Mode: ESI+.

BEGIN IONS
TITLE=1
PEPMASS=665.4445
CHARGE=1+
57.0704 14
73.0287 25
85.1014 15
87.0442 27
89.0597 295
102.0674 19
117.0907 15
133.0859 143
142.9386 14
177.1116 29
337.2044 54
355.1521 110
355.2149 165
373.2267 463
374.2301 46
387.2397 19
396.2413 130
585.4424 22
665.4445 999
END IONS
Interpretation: Low-mass fragments fit 89.0597 C4H9O2+, 87.0442 C4H7O2+, 73.0287 C3H5O2+. Commonly read as 89.0597 (polyethylene glycol unit), though other structures fit. No formula scored well. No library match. It comes off at 351 s.

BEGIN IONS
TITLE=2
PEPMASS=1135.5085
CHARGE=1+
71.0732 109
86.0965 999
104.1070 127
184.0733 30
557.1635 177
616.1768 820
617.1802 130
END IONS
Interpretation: Low-mass fragments fit 104.1070 C5H14NO+, 86.0965 C5H12N+. No formula scored well. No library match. It comes off at 357 s.

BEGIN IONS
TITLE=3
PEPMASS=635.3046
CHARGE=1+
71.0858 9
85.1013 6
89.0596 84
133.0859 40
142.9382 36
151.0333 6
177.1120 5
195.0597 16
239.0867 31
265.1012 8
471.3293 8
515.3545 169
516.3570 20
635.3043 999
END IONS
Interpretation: Low-mass fragments fit 89.0596 C4H9O2+, 71.0858 C5H11+. Commonly read as 89.0596 (polyethylene glycol unit), though other structures fit. No formula scored well. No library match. It comes off at 350 s.

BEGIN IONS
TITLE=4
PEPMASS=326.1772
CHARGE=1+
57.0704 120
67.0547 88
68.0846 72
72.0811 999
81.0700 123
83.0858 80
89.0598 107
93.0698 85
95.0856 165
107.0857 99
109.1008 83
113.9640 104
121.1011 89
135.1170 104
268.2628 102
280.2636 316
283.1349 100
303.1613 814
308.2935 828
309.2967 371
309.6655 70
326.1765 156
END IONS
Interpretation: Low-mass fragments fit 135.1170 C10H15+, 121.1011 C9H13+, 109.1008 C8H13+, 107.0857 C8H11+, 95.0856 C7H11+, 93.0698 C7H9+, 89.0598 C4H9O2+, 83.0858 C6H11+, 81.0700 C6H9+, 72.0811 C4H10N+, 67.0547 C5H7+, 57.0704 C4H9+. No formula scored well. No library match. It comes off at 356 s.

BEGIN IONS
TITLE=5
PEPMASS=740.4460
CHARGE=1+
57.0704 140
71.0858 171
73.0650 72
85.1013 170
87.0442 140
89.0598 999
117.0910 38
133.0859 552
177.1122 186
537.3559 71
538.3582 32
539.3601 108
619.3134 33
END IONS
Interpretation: Low-mass fragments fit 89.0598 C4H9O2+, 87.0442 C4H7O2+, 85.1013 C6H13+, 73.0650 C4H9O+, 71.0858 C5H11+, 57.0704 C4H9+. Commonly read as 89.0598 (polyethylene glycol unit), though other structures fit. No formula scored well. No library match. It comes off at 351 s.

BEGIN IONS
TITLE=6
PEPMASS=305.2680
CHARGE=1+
57.0704 347 C4H9+
67.0547 74 C5H7+
71.0858 266 C5H11+
79.0543 30
81.0701 84 C6H9+
85.1012 228 C6H13+
89.0598 999
93.0697 133 C7H9+
95.0856 77 C7H11+
107.0856 101 C8H11+
121.1011 139 C9H13+
133.0859 177
135.1168 70 C10H15+
151.0967 192 C6H15O4+
END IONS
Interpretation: [M+H]+ of C17H36O4; a weak lead is 2-[2-(2-undecoxyethoxy)ethoxy]ethanol, CCCCCCCCCCCOCCOCCOCCO or something close to it. It comes off at 351 s.
Ranked candidates for C17H36O4 [M+H]+: 0.40 2-[2-(2-undecoxyethoxy)ethoxy]ethanol, CCCCCCCCCCCOCCOCCOCCO | 0.04 2-[2-[2-(2-methyldecoxy)ethoxy]ethoxy]ethanol, CCCCCCCCC(C)COCCOCCOCCO | 0.56 not listed

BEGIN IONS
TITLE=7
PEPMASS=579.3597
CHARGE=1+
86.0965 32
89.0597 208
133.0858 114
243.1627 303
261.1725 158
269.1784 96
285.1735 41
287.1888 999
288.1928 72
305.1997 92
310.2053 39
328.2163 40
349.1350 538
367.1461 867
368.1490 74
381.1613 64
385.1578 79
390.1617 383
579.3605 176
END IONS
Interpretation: Low-mass fragments fit 89.0597 C4H9O2+. Commonly read as 89.0597 (polyethylene glycol unit), though other structures fit. No formula scored well. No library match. It comes off at 354 s.

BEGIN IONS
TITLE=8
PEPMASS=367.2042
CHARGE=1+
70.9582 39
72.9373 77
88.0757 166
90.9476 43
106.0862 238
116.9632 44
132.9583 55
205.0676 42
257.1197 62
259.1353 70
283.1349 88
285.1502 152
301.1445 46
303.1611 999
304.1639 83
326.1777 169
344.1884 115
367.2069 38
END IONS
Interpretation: Low-mass fragments fit 106.0862 C4H12NO2+, 88.0757 C4H10NO+. No formula scored well. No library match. It comes off at 356 s.

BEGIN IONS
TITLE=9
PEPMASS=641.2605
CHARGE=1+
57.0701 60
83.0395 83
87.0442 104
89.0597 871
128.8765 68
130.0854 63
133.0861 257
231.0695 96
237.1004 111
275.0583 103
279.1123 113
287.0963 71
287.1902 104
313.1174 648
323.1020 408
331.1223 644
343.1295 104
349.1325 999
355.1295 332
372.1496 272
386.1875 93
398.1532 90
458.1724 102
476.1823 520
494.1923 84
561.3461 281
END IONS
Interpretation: Low-mass fragments fit 89.0597 C4H9O2+, 87.0442 C4H7O2+, 57.0701 C4H9+. Commonly read as 89.0597 (polyethylene glycol unit), though other structures fit. No formula scored well. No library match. It comes off at 352 s.

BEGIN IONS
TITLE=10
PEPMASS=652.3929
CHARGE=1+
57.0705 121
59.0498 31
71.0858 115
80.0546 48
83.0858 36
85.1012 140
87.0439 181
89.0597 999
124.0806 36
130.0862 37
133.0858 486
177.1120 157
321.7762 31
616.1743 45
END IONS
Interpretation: Low-mass fragments fit 89.0597 C4H9O2+, 87.0439 C4H7O2+, 85.1012 C6H13+, 71.0858 C5H11+, 57.0705 C4H9+. Commonly read as 89.0597 (polyethylene glycol unit), though other structures fit. No formula scored well. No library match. It comes off at 351 s.

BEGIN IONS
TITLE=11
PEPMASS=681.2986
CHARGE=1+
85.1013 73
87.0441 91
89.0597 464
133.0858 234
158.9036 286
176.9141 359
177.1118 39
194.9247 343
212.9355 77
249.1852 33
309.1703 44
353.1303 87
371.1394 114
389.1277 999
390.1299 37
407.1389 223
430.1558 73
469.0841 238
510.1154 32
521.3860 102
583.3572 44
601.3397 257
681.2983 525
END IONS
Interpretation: Low-mass fragments fit 89.0597 C4H9O2+, 87.0441 C4H7O2+, 85.1013 C6H13+. Commonly read as 89.0597 (polyethylene glycol unit), though other structures fit. No formula scored well. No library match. It comes off at 355 s.

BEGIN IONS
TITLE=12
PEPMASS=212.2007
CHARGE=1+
57.0703 159 C4H9+
58.0656 999 C3H8N+
67.0547 30
69.0701 44 C5H9+
71.0858 215 C5H11+
81.0700 111 C6H9+
85.1013 129 C6H13+
88.9526 63
95.0855 150 C7H11+
130.9583 71
148.9688 83
155.1429 33
171.9851 31
212.2008 922 C13H26NO+ (precursor)
END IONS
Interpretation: Ion C13H26NO+, likely [M+H]+ of C13H25NO; structure open. It comes off at 356 s.
Ranked candidates: 0.28 N-cyclopropyldecanamide, CCCCCCCCCC(=O)NC1CC1 as [M+H]+ | 0.04 N-(2-hydroxypropyl)decanamide, CCCCCCCCCC(=O)NCC(C)O as [M+H-H2O]+ | 0.68 not listed

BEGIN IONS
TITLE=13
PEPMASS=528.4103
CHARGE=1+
57.0704 178 C4H9+
71.0858 224 C5H11+
73.0650 68 C4H9O+
83.0857 31
85.1013 252 C6H13+
87.0441 49 C4H7O2+
89.0597 999 C4H9O2+
99.1168 33
117.0910 57 C6H13O2+
133.0859 457
141.1636 30
177.1121 132 C8H17O4+
229.2162 59 C14H29O2+
511.3841 34
END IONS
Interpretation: [M+NH4]+ of C26H54O9; a weak lead is CCCCCCCCCCOCCOCCOCCOCCOCCOCCOCCOCCO or something close to it. It comes off at 350 s.
Ranked candidates for C26H54O9 [M+NH4]+: 0.41 CCCCCCCCCCOCCOCCOCCOCCOCCOCCOCCOCCO | 0.59 not listed

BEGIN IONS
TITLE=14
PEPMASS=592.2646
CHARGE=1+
55.0547 42 C4H7+
57.0704 57 C4H9+
67.0547 126 C5H7+
69.0702 43 C5H9+
73.0288 42 C3H5O2+
79.0544 135 C6H7+
81.0701 55 C6H9+
85.1014 216 C6H13+
87.0443 154 C4H7O2+
89.0597 935 C4H9O2+
91.0543 154 C7H7+
93.0699 133 C7H9+
95.0858 40 C7H11+
105.0699 40 C8H9+
107.0858 128 C8H11+
110.0214 50 C3H5NNaO2+
119.0853 74 C9H11+
120.9662 341
121.0646 116 C8H9O+
121.1009 40 C9H13+
131.0856 40 C10H11+
133.0857 444
176.9922 165 C3H7NaO5P+
177.1125 121 C8H17O4+
189.9866 40
195.0032 204 C3H9NaO6P+
205.1586 66 C14H21O+
207.9981 538 C3H8NNaO6P+
357.2835 40
385.2749 148 C25H37O3+
407.2545 141
425.2650 133
487.2233 550
505.2324 999 C25H39NaO7P+ (C3H5NO2 lost)
506.2365 78
592.2627 220 C28H44NNaO9P+ (precursor)
END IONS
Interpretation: Tentatively the lipid LPS 22:6 (C28H44NO9P, [M+Na]+). It comes off at 355 s.

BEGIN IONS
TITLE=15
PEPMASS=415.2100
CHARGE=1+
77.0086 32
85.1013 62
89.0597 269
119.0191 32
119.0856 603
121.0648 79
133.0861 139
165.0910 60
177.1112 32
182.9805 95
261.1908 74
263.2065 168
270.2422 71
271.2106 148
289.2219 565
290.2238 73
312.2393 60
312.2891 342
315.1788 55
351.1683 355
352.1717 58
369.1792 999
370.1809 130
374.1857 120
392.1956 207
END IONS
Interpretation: Low-mass fragments fit 121.0648 C8H9O+, 119.0856 C9H11+, 89.0597 C4H9O2+, 85.1013 C6H13+. Commonly read as 89.0597 (polyethylene glycol unit), though other structures fit. No formula scored well. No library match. It comes off at 357 s.

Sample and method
Source: Mus musculus
Instrument: Q Exactive
Sample: method: C18 reverse phase, positive mode, Q Exactive; strain: C57BL/6N; material: serum; extract: methanol-water (4:1); health: healthy; treatment: control (no sleep deprivation)
Dataset: ONR Primary - plasma
